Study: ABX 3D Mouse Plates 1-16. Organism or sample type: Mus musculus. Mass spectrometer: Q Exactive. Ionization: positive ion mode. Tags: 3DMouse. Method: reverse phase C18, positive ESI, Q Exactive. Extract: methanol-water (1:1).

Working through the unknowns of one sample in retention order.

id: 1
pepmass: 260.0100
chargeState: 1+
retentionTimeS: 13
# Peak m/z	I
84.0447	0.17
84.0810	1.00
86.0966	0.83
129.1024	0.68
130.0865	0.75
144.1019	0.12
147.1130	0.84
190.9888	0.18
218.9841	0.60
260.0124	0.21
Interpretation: Tentative composition C9H7N3NaO3S+. Another ion of the same compound would help confirm this. Much of the strong signal is not assigned to this ion.

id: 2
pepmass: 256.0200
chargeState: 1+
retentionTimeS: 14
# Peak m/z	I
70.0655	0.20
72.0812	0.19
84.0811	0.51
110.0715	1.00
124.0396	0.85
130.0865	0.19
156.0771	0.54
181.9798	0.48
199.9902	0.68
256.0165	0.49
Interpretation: No annotation.

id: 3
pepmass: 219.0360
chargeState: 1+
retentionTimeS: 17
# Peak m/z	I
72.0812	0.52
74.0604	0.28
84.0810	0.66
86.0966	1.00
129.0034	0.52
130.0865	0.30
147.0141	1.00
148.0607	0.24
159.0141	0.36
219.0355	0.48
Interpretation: Precursor loses C2H4O2 to 159.0141. Low-mass fragments fit 148.0607 C5H10NO4+.

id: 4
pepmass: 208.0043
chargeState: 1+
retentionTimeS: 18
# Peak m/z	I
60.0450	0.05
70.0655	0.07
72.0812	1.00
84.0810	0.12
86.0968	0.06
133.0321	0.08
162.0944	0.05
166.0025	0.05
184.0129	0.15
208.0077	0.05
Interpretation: Unknown.

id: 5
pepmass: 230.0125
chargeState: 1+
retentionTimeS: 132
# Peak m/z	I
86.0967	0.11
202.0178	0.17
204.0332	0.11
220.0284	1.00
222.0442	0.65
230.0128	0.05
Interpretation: Precursor loses CO to 202.0178.

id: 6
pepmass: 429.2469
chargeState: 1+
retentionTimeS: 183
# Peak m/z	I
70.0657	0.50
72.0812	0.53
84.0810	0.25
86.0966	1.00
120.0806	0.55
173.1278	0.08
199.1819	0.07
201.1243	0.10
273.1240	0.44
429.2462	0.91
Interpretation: Low-mass fragments fit 120.0806 C8H10N+, 86.0966 C5H12N+, 84.0810 C5H10N+, 72.0812 C4H10N+, 70.0657 C4H8N+.

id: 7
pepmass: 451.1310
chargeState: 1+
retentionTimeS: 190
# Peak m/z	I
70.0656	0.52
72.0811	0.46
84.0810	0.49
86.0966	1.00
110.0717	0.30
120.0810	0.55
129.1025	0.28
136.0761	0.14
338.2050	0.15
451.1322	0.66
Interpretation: Tentative formulas, best first: C15H23N4O12+ (score 0.54, explains 82%). If right, neutral C15H22N4O12, [M+H]+. If C15H23N4O12+: main product ions: 136.0761 C8H10NO+, 129.1025 C6H13N2O+, 120.0810 C8H10N+, 110.0717 C5H8N3+, 86.0966 C5H12N+, 84.0810 C5H10N+, 72.0811 C4H10N+, 70.0656 C4H8N+.

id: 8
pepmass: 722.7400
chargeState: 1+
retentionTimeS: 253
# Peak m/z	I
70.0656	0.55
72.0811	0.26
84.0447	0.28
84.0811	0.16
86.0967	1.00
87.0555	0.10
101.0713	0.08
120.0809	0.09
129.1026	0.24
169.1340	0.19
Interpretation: Low-mass fragments fit 120.0809 C8H10N+, 86.0967 C5H12N+, 84.0811 C5H10N+, 84.0447 C4H6NO+, 72.0811 C4H10N+, 70.0656 C4H8N+. Tentative formulas, best first: C47H96NO3+ (score 0.71, explains 61%).

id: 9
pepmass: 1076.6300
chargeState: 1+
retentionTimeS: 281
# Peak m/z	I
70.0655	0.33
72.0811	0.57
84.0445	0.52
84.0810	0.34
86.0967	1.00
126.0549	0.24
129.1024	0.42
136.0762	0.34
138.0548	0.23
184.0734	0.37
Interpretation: Low-mass fragments fit 136.0762 C8H10NO+, 129.1024 C6H13N2O+, 126.0549 C6H8NO2+, 86.0967 C5H12N+, 84.0810 C5H10N+, 84.0445 C4H6NO+, 72.0811 C4H10N+, 70.0655 C4H8N+.

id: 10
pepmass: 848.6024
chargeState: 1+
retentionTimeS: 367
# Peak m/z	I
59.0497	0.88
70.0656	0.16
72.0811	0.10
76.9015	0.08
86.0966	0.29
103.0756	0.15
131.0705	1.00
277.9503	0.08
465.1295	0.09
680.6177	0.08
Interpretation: Low-mass fragments fit 131.0705 C6H11O3+, 103.0756 C5H11O2+, 86.0966 C5H12N+, 72.0811 C4H10N+, 70.0656 C4H8N+, 59.0497 C3H7O+.
